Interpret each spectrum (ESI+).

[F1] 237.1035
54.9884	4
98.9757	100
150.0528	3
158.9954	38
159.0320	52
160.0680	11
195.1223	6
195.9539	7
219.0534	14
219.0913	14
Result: Likely calcium adduct ion: CaC9H20NO2Na+. Estimated probability 0.69. RT = 17.7 min

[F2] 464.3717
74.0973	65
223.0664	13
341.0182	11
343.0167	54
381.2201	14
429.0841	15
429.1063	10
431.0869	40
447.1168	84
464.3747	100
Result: Best ion formula, uncertain: C28H50NO4+. This scan alone may not settle the call. RT = 13.2 min

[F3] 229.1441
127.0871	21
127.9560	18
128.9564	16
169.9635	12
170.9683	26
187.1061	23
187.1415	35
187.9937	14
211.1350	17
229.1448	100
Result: Best ion formula, uncertain: C12H21O4+. The call may need more than this one scan. RT = 17.1 min

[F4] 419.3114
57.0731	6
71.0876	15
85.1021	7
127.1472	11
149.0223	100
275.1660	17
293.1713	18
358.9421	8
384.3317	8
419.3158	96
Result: By mass alone: 127.1472 C9H19+, 85.1021 C6H13+. RT = 12.7 min

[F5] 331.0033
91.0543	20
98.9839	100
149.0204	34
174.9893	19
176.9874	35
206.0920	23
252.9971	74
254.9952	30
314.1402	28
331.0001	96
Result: By mass alone: 91.0543 C7H7+. RT = 18.0 min

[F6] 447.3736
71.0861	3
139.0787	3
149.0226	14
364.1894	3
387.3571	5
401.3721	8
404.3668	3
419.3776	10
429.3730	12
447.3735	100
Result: Mass differences fit CO to 419.3776, HNCO to 404.3668. By mass alone: 71.0861 C5H11+. RT = 11.4 min

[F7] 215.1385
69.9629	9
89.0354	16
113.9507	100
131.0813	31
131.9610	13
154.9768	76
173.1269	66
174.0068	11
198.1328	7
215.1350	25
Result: Mass differences fit C2H2O to 173.1269. By mass alone: 131.0813 C5H11N2O2+. RT = 12.0 min

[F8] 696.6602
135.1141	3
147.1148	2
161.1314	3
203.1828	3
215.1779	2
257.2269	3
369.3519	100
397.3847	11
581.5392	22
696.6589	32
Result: Tentatively the lipid CE 20:1 (C47H82O2, [M+NH4]+). Estimated probability 0.93. RT = 11.3 min

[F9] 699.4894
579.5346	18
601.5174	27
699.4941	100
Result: Likely formula C37H73O8P ([M+Na]+, ion C37H73NaO8P+). Estimated probability 0.80. RT = 16.0 min

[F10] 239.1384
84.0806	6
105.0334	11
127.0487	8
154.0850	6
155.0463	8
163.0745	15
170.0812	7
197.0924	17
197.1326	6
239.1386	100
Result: Best ion formula, uncertain: C12H19N2O3+. The call may need more than this one scan. Estimated probability 0.59. RT = 11.5 min

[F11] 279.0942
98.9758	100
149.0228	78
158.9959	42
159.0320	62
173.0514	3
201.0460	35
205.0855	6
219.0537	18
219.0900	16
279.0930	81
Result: Mass differences fit C6H6 to 201.0460. Ion formula C18H16OP+; adduct and structure open. Much of the strong signal is not assigned to this ion. RT = 15.7 min

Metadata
Organism: Homo sapiens
Material: plasma
Study: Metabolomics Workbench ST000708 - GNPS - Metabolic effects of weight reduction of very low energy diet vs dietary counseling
